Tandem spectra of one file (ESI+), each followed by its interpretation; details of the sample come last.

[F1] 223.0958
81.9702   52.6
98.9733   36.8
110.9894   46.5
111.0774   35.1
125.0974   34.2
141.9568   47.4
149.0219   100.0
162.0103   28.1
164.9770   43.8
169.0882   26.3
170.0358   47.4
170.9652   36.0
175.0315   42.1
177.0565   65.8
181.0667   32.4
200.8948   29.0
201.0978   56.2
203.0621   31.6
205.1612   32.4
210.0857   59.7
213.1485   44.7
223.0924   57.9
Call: Small ions: 125.0974 C8H13O+. Eluted at 4.8 min.

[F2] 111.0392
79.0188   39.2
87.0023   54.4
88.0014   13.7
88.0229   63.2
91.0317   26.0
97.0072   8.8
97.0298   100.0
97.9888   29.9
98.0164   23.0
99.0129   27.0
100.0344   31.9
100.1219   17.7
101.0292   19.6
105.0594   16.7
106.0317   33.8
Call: Neutral losses: HF to 91.0317. Eluted at 4.6 min.

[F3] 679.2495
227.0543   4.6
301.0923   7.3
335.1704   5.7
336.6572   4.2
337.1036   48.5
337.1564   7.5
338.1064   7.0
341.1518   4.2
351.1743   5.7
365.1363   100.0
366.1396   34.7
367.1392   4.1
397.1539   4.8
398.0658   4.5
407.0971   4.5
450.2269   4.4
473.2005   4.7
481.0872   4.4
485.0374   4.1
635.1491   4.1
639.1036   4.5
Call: No annotation. Eluted at 3.2 min.

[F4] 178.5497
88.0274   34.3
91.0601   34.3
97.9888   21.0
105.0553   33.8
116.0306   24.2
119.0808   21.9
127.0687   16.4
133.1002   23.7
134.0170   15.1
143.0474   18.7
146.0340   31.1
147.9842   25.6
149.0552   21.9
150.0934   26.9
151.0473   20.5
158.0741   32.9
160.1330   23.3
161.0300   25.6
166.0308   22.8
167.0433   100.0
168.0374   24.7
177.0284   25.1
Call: No annotation. Eluted at 3.9 min.

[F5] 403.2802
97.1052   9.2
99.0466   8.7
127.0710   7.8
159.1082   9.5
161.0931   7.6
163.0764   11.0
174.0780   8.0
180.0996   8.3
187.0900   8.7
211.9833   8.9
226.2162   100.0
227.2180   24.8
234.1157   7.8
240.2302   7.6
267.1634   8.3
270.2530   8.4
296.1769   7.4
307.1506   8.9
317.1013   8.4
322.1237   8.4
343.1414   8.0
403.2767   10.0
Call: Tentative composition C20H39N2O6+. Eluted at 4.6 min.
Ranked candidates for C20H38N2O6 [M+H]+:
CCCCCCCCCCCC(=O)NCCN(CCOCC(=O)O)CC(=O)O 38%
other 62%
Annotated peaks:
161.0931 C6H13N2O3+
163.0764 C10H11O2+
226.2162 C14H28NO+ (C6H11NO5 lost)
240.2302 C15H30NO+ (C5H9NO5 lost)
403.2767 precursor

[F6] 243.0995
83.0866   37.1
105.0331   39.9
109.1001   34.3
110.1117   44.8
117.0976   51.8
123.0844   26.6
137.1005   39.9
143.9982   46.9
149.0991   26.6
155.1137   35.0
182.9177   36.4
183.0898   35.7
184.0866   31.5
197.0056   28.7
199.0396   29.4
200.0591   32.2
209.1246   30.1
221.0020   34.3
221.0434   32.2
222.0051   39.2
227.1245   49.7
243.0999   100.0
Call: Tentative composition C13H16NaO3+. This ion alone may not settle the call. Some main peaks are unassigned, so the spectrum may be mixed. Eluted at 5.3 min.

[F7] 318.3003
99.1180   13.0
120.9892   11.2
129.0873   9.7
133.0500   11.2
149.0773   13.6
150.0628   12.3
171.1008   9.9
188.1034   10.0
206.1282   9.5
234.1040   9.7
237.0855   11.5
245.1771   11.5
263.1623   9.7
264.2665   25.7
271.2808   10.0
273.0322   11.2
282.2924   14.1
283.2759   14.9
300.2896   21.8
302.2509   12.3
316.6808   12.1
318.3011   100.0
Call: Tentative composition C18H40NO3+. Eluted at 5.4 min.

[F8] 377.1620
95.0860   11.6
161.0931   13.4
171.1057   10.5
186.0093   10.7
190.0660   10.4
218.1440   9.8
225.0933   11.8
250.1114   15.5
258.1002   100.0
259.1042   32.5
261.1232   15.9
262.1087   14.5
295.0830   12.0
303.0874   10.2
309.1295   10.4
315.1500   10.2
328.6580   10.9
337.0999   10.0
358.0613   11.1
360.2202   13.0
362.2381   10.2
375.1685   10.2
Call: Small ions: 95.0860 C7H11+. Eluted at 4.2 min.

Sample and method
Source: Homo sapiens
MS platform: maXis (Bruker Daltonics maXis series)
Preparation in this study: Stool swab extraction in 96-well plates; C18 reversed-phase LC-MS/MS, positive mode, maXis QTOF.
Material: human stool
Project: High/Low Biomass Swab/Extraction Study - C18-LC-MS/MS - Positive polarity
